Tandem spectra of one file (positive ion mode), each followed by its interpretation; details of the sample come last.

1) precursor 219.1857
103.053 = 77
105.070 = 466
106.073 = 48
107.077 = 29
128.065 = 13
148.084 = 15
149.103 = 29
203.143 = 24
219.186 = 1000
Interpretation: C14H23N2+; most likely C14H22N2 as [M+H]+. No structure assigned. Class: Benzene and substituted derivatives. Retention time: 2.9 min.
Peaks: 219.186 = C14H23N2+ (precursor); 105.070 = C8H9+; 103.053 = C8H7+

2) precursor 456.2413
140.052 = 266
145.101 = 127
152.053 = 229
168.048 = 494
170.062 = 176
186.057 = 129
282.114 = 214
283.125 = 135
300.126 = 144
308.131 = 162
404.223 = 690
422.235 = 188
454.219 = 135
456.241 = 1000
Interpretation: Fragments with one fitting formula: 145.101 C11H13+. Formula: undetermined. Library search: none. Retention time: 2.9 min.

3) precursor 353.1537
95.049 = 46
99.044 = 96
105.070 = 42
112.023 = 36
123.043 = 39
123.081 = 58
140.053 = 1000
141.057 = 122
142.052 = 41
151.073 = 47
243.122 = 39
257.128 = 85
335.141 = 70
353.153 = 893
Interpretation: Tentative formulas, best first: C17H25N2O4S+ 0.31. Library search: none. Retention time: 2.9 min.

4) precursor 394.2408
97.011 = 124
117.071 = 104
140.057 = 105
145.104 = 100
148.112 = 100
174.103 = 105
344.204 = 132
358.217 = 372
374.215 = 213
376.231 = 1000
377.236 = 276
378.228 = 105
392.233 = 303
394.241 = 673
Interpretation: Best ion formula, uncertain: C22H36NO3S+. Retention time: 2.9 min.

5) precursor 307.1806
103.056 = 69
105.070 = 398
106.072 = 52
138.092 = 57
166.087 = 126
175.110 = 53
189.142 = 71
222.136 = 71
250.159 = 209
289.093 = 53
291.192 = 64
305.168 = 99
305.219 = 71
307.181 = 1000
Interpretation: Composition C20H23N2O+; not identified further. Retention time: 2.9 min.

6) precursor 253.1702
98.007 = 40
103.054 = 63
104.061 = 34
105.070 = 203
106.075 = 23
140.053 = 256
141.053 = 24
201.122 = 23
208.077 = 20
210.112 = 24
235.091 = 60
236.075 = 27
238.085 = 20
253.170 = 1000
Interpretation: Best ion formula, uncertain: C17H21N2+. Retention time: 2.9 min.

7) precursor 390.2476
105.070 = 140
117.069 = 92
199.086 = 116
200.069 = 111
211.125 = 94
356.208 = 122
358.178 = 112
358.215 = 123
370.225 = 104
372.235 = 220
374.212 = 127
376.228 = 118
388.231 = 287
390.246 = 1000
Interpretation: Best ion formula, uncertain: C23H36NO2S+. A better scan would help confirm this. Retention time: 2.9 min.

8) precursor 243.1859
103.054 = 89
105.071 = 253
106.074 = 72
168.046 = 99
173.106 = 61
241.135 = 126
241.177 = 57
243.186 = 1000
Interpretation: Best ion formula, uncertain: C16H23N2+. Another ion of the same compound would help confirm this. Retention time: 2.9 min.
Peaks: 243.186 = C16H23N2+ (precursor); 173.106 = C11H13N2+; 105.071 = C8H9+; 103.054 = C8H7+

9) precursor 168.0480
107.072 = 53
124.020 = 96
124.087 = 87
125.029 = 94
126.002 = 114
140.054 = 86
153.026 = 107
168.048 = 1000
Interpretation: Best ion formula, uncertain: C8H10NOS+. A better scan would help confirm this. Retention time: 2.9 min.

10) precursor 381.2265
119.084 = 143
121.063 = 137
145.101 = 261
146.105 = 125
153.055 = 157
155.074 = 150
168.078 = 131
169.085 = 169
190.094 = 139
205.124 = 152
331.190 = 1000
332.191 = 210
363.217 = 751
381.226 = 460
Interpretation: Best ion formula, uncertain: C21H33O6+. Another ion of the same compound would help confirm this. Retention time: 3.0 min.
Peaks: 363.217 = C21H31O5+; 331.190 = C20H27O4+; 169.085 = C9H13O3+; 168.078 = C9H12O3+•; 153.055 = C8H9O3+; 145.101 = C11H13+

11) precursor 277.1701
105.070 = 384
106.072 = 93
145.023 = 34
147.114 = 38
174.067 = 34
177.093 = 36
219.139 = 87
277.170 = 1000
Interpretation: Best ion formula, uncertain: C19H21N2+. Retention time: 3.0 min.
Peaks: 277.170 = C19H21N2+ (precursor); 105.070 = C8H9+

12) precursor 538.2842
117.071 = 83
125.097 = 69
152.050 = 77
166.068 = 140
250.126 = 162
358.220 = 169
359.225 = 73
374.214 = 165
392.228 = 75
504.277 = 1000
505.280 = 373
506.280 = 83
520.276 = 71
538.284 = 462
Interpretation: Best ion formula, uncertain: C28H44NO7S+. Retention time: 3.0 min.

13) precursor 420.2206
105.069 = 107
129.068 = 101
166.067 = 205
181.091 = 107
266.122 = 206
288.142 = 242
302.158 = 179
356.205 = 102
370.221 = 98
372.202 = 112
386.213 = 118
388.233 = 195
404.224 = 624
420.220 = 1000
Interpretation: Neutral losses: CH2O2 + H2O to 356.205. Tentative formulas, best first: C23H34NO4S+ 0.56. If right, neutral C23H33NO4S, [M+H]+. Under C23H34NO4S+: assigned ions: 356.205 C22H30NOS+, 302.158 C18H24NOS+, 288.142 C17H22NOS+, 266.122 C14H20NO2S+, 105.069 C8H9+. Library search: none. Retention time: 3.0 min.

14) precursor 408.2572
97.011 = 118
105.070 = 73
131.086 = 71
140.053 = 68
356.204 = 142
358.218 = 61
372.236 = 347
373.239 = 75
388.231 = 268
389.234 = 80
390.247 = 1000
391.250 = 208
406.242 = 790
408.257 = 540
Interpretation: Best ion formula, uncertain: C23H38NO3S+. Retention time: 3.0 min.
Peaks: 408.257 = C23H38NO3S+ (precursor); 390.247 = C23H36NO2S+; 372.236 = C23H34NOS+; 358.218 = C22H32NOS+; 356.204 = C22H30NOS+; 140.053 = C7H10NS+; 131.086 = C10H11+; 105.070 = C8H9+; 97.011 = C5H5S+

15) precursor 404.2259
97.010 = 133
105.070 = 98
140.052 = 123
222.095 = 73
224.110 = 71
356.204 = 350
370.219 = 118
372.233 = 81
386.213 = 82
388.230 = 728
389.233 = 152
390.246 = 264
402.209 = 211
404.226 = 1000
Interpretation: Neutral losses: H2O to 386.213. Fragments with one fitting formula: 105.070 C8H9+. Formula: undetermined. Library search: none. Retention time: 3.0 min.

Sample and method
Source: Cyanobacteria
Acquired on: maXis
Study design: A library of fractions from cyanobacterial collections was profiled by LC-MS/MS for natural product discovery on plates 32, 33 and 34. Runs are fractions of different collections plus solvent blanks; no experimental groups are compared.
Dataset: Cyanobacteria Plate 32 33 34
